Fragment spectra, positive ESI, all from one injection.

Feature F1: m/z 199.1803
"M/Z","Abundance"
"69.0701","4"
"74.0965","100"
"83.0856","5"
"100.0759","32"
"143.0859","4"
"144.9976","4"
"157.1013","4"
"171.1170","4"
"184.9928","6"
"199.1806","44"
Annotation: [M+H]+ of C11H22N2O; a weak lead is 3-cyclohexyl-1,1-diethylurea, CCN(CC)C(=O)NC1CCCCC1 or something close to it. Retention time: 27.9 min.
Chance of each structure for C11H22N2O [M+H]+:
- 3-cyclohexyl-1,1-diethylurea, CCN(CC)C(=O)NC1CCCCC1, p=0.28
- something else, p=0.72
Assigned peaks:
- 199.1806 = C11H23N2O+ (precursor)
- 100.0759 = C5H10NO+
- 83.0856 = C6H11+
- 74.0965 = C4H12N+
- 69.0701 = C5H9+

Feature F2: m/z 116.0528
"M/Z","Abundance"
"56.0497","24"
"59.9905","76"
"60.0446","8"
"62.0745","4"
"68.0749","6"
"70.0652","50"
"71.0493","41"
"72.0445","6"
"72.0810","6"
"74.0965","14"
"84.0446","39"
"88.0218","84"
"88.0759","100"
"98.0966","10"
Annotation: Ion C5H10NS+, likely [M+H]+ of C5H9NS; structure open. Retention time: 17.2 min.
Chance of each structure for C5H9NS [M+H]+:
- 2-isothiocyanatobutane, CCC(C)N=C=S, p=0.19
- Butyl isothiocyanate, CCCCN=C=S, p=0.09
- Isobutyl isothiocyanate, CC(C)CN=C=S, p=0.08
- something else, p=0.64
Assigned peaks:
- 88.0218 = C3H6NS+
- 72.0810 = C4H10N+
- 70.0652 = C4H8N+
- 59.9905 = CH2NS+
- 56.0497 = C3H6N+

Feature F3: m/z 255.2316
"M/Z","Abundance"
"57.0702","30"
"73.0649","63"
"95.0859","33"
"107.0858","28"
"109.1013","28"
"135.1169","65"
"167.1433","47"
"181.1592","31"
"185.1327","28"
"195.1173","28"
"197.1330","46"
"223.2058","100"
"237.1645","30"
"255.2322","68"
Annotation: Tentative composition C16H31O2+. Retention time: 18.5 min.
Assigned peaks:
- 255.2322 = C16H31O2+ (precursor)
- 223.2058 = C15H27O+
- 181.1592 = C12H21O+
- 167.1433 = C11H19O+
- 135.1169 = C10H15+
- 109.1013 = C8H13+
- 107.0858 = C8H11+
- 95.0859 = C7H11+
- 73.0649 = C4H9O+
- 57.0702 = C4H9+

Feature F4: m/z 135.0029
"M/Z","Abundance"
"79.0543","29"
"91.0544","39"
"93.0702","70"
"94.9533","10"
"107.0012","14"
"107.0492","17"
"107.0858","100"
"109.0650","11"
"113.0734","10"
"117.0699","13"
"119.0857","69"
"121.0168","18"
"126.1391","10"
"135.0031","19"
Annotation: Formula: undetermined. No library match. Retention time: 20.1 min.

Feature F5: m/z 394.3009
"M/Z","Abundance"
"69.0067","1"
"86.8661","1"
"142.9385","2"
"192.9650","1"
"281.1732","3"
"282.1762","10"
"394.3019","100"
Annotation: Composition C22H42NaO4+; not identified further. The selected precursor is its M+1 isotope peak. Retention time: 22.3 min.

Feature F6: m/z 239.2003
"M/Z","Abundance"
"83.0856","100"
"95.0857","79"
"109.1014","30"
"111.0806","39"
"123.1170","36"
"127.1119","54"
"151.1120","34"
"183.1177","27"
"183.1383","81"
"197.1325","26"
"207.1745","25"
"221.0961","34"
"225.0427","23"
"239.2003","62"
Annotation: Tentative composition C15H27O2+. Retention time: 17.5 min.
Assigned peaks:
- 239.2003 = C15H27O2+ (precursor)
- 207.1745 = C14H23O+
- 183.1383 = C11H19O2+
- 151.1120 = C10H15O+
- 127.1119 = C8H15O+
- 123.1170 = C9H15+
- 111.0806 = C7H11O+
- 109.1014 = C8H13+
- 95.0857 = C7H11+
- 83.0856 = C6H11+

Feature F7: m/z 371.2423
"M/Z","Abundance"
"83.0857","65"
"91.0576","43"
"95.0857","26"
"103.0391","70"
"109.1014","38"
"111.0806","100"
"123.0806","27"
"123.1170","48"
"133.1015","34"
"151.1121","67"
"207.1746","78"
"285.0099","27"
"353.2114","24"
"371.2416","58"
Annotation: Tentative composition C18H36NaO6+. A better scan would help confirm this. Retention time: 17.6 min.
Assigned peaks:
- 371.2416 = C18H36NaO6+ (precursor)
- 151.1121 = C10H15O+
- 133.1015 = C10H13+
- 123.1170 = C9H15+
- 123.0806 = C8H11O+
- 111.0806 = C7H11O+
- 109.1014 = C8H13+
- 103.0391 = C4H7O3+
- 95.0857 = C7H11+
- 83.0857 = C6H11+

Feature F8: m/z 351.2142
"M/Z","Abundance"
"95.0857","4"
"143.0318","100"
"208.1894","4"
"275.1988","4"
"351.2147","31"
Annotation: Candidate ion formulas, none certain: C18H32NaO5+ (59% of fragment height). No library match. Retention time: 21.9 min.

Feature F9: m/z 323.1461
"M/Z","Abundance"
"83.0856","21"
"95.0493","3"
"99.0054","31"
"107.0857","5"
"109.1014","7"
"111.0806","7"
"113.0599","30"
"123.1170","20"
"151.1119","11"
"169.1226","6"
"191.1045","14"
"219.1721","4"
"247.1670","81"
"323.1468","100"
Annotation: Tentative composition C15H24NaO6+. A better scan would help confirm this. Retention time: 17.2 min.
Assigned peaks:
- 323.1468 = C15H24NaO6+ (precursor)
- 191.1045 = C10H16NaO2+
- 169.1226 = C10H17O2+
- 151.1119 = C10H15O+
- 123.1170 = C9H15+
- 113.0599 = C6H9O2+
- 111.0806 = C7H11O+
- 109.1014 = C8H13+
- 107.0857 = C8H11+
- 99.0054 = C2H4NaO3+
- 83.0856 = C6H11+

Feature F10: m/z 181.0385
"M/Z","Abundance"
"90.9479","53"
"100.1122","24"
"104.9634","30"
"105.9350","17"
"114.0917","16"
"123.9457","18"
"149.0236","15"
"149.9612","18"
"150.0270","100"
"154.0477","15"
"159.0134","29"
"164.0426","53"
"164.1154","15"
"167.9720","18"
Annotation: Formula: undetermined. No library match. Retention time: 26.4 min.

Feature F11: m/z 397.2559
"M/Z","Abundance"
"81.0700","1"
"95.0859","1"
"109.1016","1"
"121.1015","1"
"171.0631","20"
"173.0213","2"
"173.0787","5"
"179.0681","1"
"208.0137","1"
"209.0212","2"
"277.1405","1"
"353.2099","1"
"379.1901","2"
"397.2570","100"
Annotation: Tentative composition C20H38NaO6+. Retention time: 17.7 min.
Assigned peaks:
- 397.2570 = C20H38NaO6+ (precursor)
- 179.0681 = C8H12NaO3+
- 173.0787 = C6H14NaO4+
- 171.0631 = C6H12NaO4+
- 121.1015 = C9H13+
- 109.1016 = C8H13+
- 95.0859 = C7H11+
- 81.0700 = C6H9+

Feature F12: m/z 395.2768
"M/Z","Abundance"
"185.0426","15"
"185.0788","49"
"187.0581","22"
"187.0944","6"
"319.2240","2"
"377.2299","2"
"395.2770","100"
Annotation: Tentative composition C21H40NaO5+. Retention time: 19.3 min.
Assigned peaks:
- 395.2770 = C21H40NaO5+ (precursor)
- 187.0944 = C7H16NaO4+
- 187.0581 = C6H12NaO5+
- 185.0788 = C7H14NaO4+
- 185.0426 = C6H10NaO5+

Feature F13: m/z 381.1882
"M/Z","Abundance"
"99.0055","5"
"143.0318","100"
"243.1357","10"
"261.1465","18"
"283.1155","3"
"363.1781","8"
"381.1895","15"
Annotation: Candidate ion formulas, none certain: C18H30NaO7+ (94% of fragment height). Top candidate: [M+Na]+ of C18H30O7. If C18H30NaO7+: fragment formulas: 363.1781 C18H28NaO6+, 261.1465 C14H22NaO3+, 243.1357 C14H20NaO2+, 143.0318 C4H8NaO4+, 99.0055 C2H4NaO3+. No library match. Retention time: 17.0 min.

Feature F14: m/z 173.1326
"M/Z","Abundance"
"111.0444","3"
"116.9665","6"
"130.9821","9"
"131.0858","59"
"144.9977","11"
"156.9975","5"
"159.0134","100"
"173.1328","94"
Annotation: Tentative composition C13H17+. Retention time: 20.8 min.

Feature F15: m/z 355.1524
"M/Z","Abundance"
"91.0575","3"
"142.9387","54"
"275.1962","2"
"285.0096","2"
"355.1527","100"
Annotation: Candidate ion formulas, none certain: C15H32O3PS2+ (63% of fragment height). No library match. Retention time: 23.0 min.

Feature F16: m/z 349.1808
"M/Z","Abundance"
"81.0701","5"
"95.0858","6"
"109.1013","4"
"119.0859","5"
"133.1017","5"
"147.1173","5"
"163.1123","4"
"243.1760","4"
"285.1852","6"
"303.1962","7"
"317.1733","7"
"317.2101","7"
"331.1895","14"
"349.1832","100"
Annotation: Low-mass fragments fit 163.1123 C11H15O+, 147.1173 C11H15+, 133.1017 C10H13+, 119.0859 C9H11+, 109.1013 C8H13+, 95.0858 C7H11+, 81.0701 C6H9+. Formula: undetermined. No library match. Retention time: 17.9 min.

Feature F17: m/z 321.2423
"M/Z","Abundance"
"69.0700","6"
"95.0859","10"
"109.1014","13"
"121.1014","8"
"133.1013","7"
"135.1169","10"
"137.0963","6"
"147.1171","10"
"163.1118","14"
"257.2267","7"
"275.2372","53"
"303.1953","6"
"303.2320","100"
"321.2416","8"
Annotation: [M+H]+ of C20H32O3; a weak lead is 12,15-Epoxy-13,14-dimethyloctadeca-12,14,16-trienoic acid, CC=Cc1oc(CCCCCCCCCCC(=O)O)c(C)c1C or something close to it. Retention time: 18.3 min.
Chance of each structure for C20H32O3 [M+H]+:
- 12,15-Epoxy-13,14-dimethyloctadeca-12,14,16-trienoic acid, CC=Cc1oc(CCCCCCCCCCC(=O)O)c(C)c1C, p=0.56
- 6-Oxocativic acid, CC1=CC(=O)C2C(C)(C)CCCC2(C)C1CCC(C)CC(=O)O, p=0.06
- something else, p=0.38
Assigned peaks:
- 321.2416 = C20H33O3+ (precursor)
- 303.2320 = C20H31O2+
- 275.2372 = C19H31O+
- 257.2267 = C19H29+
- 163.1118 = C11H15O+
- 147.1171 = C11H15+
- 137.0963 = C9H13O+
- 135.1169 = C10H15+
- 133.1013 = C10H13+
- 121.1014 = C9H13+
- 109.1014 = C8H13+
- 95.0859 = C7H11+
- 69.0700 = C5H9+

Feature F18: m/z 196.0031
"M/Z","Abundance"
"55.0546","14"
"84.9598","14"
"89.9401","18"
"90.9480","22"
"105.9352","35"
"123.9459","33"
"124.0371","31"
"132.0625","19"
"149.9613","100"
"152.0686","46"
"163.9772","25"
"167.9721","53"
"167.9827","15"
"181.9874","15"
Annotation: Likely iron adduct ion: FeC4H12O5+. Retention time: 26.2 min.

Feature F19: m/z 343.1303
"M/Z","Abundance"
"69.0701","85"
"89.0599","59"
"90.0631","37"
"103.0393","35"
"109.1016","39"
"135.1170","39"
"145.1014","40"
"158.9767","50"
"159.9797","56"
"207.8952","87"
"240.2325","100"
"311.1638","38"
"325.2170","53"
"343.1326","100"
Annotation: Composition C18H24KO4+; not identified further. This ion alone may not settle the call. Retention time: 18.8 min.
Assigned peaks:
- 343.1326 = C18H24KO4+ (precursor)
- 145.1014 = C11H13+
- 135.1170 = C10H15+
- 109.1016 = C8H13+
- 103.0393 = C4H7O3+
- 69.0701 = C5H9+

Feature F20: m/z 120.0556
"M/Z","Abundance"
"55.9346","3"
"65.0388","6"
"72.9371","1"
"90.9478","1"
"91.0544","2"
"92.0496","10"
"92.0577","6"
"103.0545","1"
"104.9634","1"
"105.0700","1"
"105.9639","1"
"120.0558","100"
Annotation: Composition C6H6N3+; not identified further. Retention time: 26.8 min.

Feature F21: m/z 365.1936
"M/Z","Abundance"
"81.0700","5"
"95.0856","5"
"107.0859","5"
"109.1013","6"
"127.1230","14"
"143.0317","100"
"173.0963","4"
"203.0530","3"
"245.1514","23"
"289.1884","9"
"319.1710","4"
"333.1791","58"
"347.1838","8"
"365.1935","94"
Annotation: Ion C18H30NaO6+, likely [M+Na]+ of C18H30O6; structure open. Retention time: 17.7 min.
Assigned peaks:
- 365.1935 = C18H30NaO6+ (precursor)
- 347.1838 = C18H28NaO5+
- 245.1514 = C14H22NaO2+
- 173.0963 = C12H13O+
- 143.0317 = C4H8NaO4+
- 109.1013 = C8H13+
- 107.0859 = C8H11+
- 95.0856 = C7H11+
- 81.0700 = C6H9+

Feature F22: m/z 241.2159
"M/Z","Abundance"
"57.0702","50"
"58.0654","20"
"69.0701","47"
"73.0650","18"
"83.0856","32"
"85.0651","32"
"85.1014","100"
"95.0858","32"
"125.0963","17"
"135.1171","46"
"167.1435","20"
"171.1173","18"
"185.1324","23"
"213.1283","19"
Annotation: Ion C15H29O2+, likely [M+H]+ of C15H28O2; structure open. Retention time: 18.5 min.
Assigned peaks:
- 167.1435 = C11H19O+
- 125.0963 = C8H13O+
- 95.0858 = C7H11+
- 85.1014 = C6H13+
- 85.0651 = C5H9O+
- 83.0856 = C6H11+
- 73.0650 = C4H9O+
- 69.0701 = C5H9+
- 57.0702 = C4H9+

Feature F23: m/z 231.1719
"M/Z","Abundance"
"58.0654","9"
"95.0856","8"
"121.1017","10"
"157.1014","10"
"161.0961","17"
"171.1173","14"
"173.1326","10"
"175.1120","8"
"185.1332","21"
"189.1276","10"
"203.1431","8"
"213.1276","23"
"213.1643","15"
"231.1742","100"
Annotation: Composition C14H24NaO+; not identified further. This ion alone may not settle the call. Retention time: 18.4 min.

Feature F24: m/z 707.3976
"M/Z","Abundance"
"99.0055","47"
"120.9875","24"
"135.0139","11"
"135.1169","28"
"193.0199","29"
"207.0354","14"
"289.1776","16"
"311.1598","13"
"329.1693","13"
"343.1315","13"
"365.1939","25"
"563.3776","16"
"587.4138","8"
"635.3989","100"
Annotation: Tentative composition C33H64KO13+. This ion alone may not settle the call. Retention time: 18.5 min.

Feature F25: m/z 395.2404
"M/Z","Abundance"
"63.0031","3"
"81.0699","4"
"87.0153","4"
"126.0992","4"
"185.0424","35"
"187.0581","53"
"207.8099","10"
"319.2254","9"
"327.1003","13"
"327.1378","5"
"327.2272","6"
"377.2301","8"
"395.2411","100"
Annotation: Tentative composition C20H36NaO6+. Retention time: 24.5 min.
Assigned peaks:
- 395.2411 = C20H36NaO6+ (precursor)
- 377.2301 = C20H34NaO5+
- 319.2254 = C18H32NaO3+
- 187.0581 = C6H12NaO5+
- 185.0424 = C6H10NaO5+
- 81.0699 = C6H9+

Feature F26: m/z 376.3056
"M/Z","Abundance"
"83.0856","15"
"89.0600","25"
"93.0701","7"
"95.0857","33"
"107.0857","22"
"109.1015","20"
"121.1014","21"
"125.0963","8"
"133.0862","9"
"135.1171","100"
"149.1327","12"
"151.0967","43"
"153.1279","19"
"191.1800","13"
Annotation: Ion C20H42NO5+, likely [M+NH4]+ of C20H38O5; structure open. Retention time: 18.8 min.
Assigned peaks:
- 191.1800 = C14H23+
- 153.1279 = C10H17O+
- 151.0967 = C6H15O4+
- 149.1327 = C11H17+
- 135.1171 = C10H15+
- 125.0963 = C8H13O+
- 121.1014 = C9H13+
- 109.1015 = C8H13+
- 107.0857 = C8H11+
- 95.0857 = C7H11+
- 93.0701 = C7H9+
- 83.0856 = C6H11+

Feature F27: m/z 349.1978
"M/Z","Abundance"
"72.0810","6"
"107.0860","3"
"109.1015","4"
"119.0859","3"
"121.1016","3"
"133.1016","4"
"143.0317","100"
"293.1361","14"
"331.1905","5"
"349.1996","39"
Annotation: Tentative composition C18H30NaO5+. The call may need more than this one scan. Retention time: 18.4 min.
Assigned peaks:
- 349.1996 = C18H30NaO5+ (precursor)
- 293.1361 = C14H22NaO5+
- 143.0317 = C4H8NaO4+
- 109.1015 = C8H13+

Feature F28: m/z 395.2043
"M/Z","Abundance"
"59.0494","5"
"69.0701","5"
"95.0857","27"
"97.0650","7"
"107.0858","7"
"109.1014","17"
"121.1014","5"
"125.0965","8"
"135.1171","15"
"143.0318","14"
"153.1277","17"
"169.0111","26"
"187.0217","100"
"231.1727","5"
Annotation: Low-mass fragments fit 153.1277 C10H17O+, 135.1171 C10H15+, 125.0965 C8H13O+, 121.1014 C9H13+, 109.1014 C8H13+, 107.0858 C8H11+, 97.0650 C6H9O+, 95.0857 C7H11+. Candidate ion formulas, none certain: C19H32NaO7+ (100% of fragment height). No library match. Retention time: 18.3 min.

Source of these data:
Instrument: Q Exactive HF
Setting: river, Luxembourg monitoring
Method: LC-HRMS Q Exactive HF, positive mode
Extract: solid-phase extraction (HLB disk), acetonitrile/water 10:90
Material: river surface water
Study: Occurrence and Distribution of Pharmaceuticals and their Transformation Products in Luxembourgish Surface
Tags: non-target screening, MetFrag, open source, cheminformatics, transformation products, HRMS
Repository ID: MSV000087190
